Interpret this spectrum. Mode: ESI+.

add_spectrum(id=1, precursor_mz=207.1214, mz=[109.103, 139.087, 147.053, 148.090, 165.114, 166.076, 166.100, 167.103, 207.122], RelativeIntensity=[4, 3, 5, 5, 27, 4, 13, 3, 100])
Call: Tentative composition C8H16N4NaO+. This ion alone may not settle the call. (p = 0.76). RT 543 s.
Peak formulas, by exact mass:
207.122: C8H16N4NaO+ (precursor)
165.114: C8H13N4+ (H3NaO lost)
147.053: C6H8N2NaO+ (C2H8N2 lost)
139.087: C7H11N2O+ (CH5N2Na lost)

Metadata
Source: Homo sapiens
Acquired on: maXis
Preparation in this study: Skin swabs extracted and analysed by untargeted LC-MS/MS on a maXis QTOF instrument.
Run details: clinical group: healthy; material: skin swab
Title: Skin psoriasis molecular cartography study - full data - Subject 1-22
Keywords: Skin, Psoriasis
